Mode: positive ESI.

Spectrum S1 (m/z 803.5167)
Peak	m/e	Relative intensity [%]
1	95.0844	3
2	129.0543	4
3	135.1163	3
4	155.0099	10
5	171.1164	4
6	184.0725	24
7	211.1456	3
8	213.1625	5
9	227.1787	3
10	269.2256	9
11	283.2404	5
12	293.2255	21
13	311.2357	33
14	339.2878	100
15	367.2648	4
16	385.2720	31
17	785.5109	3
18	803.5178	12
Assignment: Main product ions: 339.2878 C21H39O3+, 311.2357 C22H31O+. Tentative composition C46H76O9P+. RT 2642 s.

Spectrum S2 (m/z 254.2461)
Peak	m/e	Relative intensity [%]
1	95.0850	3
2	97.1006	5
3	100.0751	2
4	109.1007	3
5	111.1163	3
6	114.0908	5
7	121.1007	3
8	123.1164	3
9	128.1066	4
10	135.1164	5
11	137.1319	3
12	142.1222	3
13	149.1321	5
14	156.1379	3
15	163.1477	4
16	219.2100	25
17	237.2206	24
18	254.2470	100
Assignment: Precursor loses NH3 to 237.2206, H2O + NH3 to 219.2100. Fragments: 237.2206 C16H29O+, 219.2100 C16H27+, 135.1164 C10H15+, 128.1066 C7H14NO+, 114.0908 C6H12NO+, 97.1006 C7H13+. A weak lead: FA 16:1 amide, C16H31NO, [M+H]+. RT 2648 s.

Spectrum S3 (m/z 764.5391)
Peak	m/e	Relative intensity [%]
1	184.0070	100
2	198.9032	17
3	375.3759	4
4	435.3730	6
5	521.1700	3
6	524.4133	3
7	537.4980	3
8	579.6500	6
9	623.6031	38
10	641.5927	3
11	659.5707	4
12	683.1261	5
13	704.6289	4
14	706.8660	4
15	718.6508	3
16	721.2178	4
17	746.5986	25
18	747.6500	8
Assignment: Tentative composition C40H79NO10P+. RT 2656 s.

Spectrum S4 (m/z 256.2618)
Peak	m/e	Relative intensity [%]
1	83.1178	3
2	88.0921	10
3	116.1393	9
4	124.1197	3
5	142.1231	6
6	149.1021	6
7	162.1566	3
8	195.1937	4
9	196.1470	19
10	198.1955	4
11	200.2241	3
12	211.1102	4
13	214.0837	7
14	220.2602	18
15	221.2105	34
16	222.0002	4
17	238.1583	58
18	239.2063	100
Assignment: Tentative composition C16H34NO+. Some main peaks are unassigned, so the spectrum may be mixed. RT 2659 s.

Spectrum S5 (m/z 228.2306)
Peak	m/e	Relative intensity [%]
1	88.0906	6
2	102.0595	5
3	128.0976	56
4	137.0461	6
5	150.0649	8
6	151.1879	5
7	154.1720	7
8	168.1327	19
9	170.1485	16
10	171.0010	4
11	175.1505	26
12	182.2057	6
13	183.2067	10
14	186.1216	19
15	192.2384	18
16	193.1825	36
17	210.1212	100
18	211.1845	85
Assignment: Tentative composition C14H30NO+. A better scan would help confirm this. Some main peaks are unassigned, so the spectrum may be mixed. RT 2661 s.

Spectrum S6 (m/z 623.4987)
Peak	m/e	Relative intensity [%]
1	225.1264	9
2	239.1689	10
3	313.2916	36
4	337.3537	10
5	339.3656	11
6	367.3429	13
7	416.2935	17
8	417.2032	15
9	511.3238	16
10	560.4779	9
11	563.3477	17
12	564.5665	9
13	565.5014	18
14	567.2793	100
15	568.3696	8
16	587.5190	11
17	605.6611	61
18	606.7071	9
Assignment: Composition C41H67O4+; not identified further. A better scan would help confirm this. RT 2662 s.

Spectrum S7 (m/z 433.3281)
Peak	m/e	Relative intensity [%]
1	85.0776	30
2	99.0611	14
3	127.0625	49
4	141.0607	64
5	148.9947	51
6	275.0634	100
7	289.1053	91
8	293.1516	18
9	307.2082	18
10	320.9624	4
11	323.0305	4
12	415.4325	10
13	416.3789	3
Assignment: Tentative composition C27H45O4+. A better scan would help confirm this. Some main peaks are unassigned, so the spectrum may be mixed. RT 2667 s.

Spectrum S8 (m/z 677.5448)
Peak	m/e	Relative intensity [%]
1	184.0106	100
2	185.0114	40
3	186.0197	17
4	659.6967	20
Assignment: Reads as inorganic or metal-containing ion. A better scan would help confirm this. RT 2671 s.

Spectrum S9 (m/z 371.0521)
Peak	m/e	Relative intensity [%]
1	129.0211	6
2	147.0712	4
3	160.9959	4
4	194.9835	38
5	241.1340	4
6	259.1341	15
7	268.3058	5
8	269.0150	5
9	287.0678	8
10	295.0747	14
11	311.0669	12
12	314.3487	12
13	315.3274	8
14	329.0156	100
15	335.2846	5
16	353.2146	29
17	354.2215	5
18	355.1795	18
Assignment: Reads as metal adduct ion. A better scan would help confirm this. RT 2673 s.

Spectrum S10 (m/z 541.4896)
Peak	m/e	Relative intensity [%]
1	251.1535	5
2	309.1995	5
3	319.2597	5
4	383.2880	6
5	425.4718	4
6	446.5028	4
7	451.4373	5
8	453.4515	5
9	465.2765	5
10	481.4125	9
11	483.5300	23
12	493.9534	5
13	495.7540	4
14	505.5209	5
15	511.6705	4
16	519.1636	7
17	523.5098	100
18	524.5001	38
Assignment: Tentative composition C32H65N2O4+. A better scan would help confirm this. Some main peaks are unassigned, so the spectrum may be mixed. RT 2690 s.

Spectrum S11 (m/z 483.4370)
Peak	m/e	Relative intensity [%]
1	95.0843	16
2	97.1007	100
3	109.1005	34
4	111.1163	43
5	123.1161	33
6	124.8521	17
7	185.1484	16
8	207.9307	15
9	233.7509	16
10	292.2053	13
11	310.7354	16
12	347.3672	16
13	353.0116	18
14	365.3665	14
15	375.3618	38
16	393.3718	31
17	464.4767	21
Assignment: Tentative composition C30H59O4+. A better scan would help confirm this. RT 2694 s.
Possible structures for C30H58O4 [M+H]+ (probability): CCCCCCCCCCC(O)C1CCC(C2CCC(C(O)CCCCCCCCCC)O2)O1, p=0.07 | CCCCCCCCCCC(O)C1CCC(C2CCC(C(O)CCCC(CCC)CCC)O2)O1, p=0.03 | CCCC(CCC)CCCC(O)C1CCC(C2CCC(C(O)CCCC(CCC)CCC)O2)O1, p=0.03 | CCCCCCCCCCCCCCC(O)C1CCC(C2CCC(C(O)CCCCCC)O2)O1, p=0.03 | something else, p=0.84

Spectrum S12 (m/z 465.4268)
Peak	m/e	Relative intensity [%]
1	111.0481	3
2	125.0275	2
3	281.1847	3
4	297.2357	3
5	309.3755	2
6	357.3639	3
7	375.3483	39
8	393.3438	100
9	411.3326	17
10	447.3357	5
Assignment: Tentative composition C30H57O3+. Another ion of the same compound would help confirm this. Some main peaks are unassigned, so the spectrum may be mixed. RT 2697 s.

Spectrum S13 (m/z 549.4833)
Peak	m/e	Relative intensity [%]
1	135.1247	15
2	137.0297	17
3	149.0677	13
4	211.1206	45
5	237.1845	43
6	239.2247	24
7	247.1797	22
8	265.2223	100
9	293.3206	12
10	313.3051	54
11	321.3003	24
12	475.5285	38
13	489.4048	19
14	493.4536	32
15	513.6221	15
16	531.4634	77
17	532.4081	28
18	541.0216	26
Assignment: Composition C35H65O4+; not identified further. A better scan would help confirm this. RT 2698 s.

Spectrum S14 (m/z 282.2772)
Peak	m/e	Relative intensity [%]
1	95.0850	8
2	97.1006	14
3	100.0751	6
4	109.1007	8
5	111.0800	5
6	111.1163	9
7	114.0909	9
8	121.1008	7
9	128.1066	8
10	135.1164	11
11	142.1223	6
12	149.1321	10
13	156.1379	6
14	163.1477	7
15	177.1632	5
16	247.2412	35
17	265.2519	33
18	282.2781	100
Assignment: Precursor loses NH3 to 265.2519, H2O + NH3 to 247.2412. Peaks explained: 265.2519 C18H33O+, 247.2412 C18H31+, 149.1321 C11H17+, 135.1164 C10H15+, 111.1163 C8H15+, 97.1006 C7H13+. A weak lead: FA 18:1 amide, C18H35NO, [M+H]+. RT 2701 s.

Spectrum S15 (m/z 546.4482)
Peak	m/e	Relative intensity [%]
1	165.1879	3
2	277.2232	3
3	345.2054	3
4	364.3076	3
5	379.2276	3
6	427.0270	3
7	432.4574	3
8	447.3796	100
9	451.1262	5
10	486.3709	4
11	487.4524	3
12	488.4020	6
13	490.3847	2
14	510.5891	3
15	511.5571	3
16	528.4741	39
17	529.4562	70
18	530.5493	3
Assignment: Tentative composition C34H60NO4+. A better scan would help confirm this. RT 2706 s.

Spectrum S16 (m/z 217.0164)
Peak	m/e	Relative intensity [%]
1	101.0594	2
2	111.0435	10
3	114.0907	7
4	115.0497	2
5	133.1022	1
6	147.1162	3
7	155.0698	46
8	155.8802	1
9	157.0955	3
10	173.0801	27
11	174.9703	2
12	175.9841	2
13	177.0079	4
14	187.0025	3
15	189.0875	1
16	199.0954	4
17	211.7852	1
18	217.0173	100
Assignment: Small ions: 111.0435 C6H7O2+. No confident formula. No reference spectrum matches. RT 2713 s.

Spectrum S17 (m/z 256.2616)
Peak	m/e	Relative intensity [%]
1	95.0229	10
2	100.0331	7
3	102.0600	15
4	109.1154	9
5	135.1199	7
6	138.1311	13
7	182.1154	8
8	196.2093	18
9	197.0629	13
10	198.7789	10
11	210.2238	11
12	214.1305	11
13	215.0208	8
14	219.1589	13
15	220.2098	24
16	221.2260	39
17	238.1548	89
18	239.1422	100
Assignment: Precursor loses H2O + NH3 to 221.2260. Tentative composition C16H34NO+. Some main peaks are unassigned, so the spectrum may be mixed. RT 2726 s.

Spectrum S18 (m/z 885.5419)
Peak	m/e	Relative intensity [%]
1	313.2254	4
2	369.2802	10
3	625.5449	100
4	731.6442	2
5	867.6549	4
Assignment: C47H82O13P+; most likely C47H81O13P as [M+H]+. No structure assigned. Class: Glycerophospholipids. A better scan would help confirm this. RT 2727 s.

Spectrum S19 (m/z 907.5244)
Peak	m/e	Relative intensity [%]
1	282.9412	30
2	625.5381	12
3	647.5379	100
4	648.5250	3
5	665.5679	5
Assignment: C47H81NaO13P+; most likely C47H81O13P as [M+Na]+. No structure assigned. A better scan would help confirm this. RT 2731 s.

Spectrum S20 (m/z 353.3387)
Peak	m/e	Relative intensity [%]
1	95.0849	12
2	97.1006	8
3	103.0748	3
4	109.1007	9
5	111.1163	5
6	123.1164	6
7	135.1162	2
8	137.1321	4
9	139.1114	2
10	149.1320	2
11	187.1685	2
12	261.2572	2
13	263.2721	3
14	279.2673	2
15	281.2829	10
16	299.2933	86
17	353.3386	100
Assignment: Fragments: 299.2933 C19H39O2+, 281.2829 C19H37O+, 123.1164 C9H15+, 109.1007 C8H13+, 97.1006 C7H13+, 95.0849 C7H11+. Tentative composition C23H45O2+. RT 2737 s.

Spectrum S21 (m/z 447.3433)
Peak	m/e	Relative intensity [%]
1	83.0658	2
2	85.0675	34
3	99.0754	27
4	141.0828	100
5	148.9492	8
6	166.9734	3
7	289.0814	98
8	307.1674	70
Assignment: Tentative composition C28H47O4+. A better scan would help confirm this. Some main peaks are unassigned, so the spectrum may be mixed. RT 2742 s.

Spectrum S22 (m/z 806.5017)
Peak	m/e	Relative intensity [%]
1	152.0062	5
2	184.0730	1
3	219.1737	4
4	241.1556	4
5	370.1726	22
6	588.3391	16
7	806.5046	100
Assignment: Fragments: 370.1726 C18H25N3NaO4+, 241.1556 C15H22NaO+, 219.1737 C15H23O+, 152.0062 C3H3N3NaO3+. [M+Na]+ of C48H69N3O6; a weak lead is CC(C)Cc1cc(Cn2c(=O)n(Cc3cc(CC(C)C)c(O)c(C(C)(C)C)c3)c(=O)n(Cc3cc(CC(C)C)c(O)c(C(C)(C)C)c3)c2=O)cc(C(C)(C)C)c1O or something close to it. Class: Benzene and substituted derivatives. RT 2757 s.
Possible structures for C48H69N3O6 [M+Na]+ (probability): Irganox 3114, CC(C)(C)c1cc(Cn2c(=O)n(Cc3cc(C(C)(C)C)c(O)c(C(C)(C)C)c3)c(=O)n(Cc3cc(C(C)(C)C)c(O)c(C(C)(C)C)c3)c2=O)cc(C(C)(C)C)c1O, p=0.30 | CC(C)Cc1cc(Cn2c(=O)n(Cc3cc(CC(C)C)c(O)c(C(C)(C)C)c3)c(=O)n(Cc3cc(CC(C)C)c(O)c(C(C)(C)C)c3)c2=O)cc(C(C)(C)C)c1O, p=0.03 | something else, p=0.67

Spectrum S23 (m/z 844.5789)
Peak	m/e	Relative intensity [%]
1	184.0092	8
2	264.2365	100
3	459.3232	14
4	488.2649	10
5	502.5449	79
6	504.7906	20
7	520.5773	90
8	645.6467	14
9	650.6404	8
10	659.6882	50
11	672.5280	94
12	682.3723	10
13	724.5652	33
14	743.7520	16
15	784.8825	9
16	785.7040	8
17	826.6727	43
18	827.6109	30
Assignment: Tentative composition C49H83NO8P+. RT 2760 s.

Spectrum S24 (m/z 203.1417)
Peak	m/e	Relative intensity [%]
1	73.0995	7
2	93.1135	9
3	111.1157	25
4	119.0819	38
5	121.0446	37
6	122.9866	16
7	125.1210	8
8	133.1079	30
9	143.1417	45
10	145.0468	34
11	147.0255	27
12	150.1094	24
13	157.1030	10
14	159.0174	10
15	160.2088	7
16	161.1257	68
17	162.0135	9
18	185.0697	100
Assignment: Tentative composition C14H19O+. The call may need more than this one scan. Some main peaks are unassigned, so the spectrum may be mixed. RT 2764 s.

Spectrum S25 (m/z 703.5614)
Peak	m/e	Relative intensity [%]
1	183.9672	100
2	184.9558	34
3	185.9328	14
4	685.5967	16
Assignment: Tentative composition C39H78N2O6P+. The selected precursor is its M+2 isotope peak. RT 2765 s.

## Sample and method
Sample origin: Homo sapiens
MS platform: LTQ Orbitrap Velos
Preparation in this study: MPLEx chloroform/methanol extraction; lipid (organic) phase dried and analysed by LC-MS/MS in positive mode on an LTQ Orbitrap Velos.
Sample metadata: material: Calu-3 2B4 cells; method: lipidomics, positive mode; treatment: icMERS-CoV infection; time: 24 hours
Project: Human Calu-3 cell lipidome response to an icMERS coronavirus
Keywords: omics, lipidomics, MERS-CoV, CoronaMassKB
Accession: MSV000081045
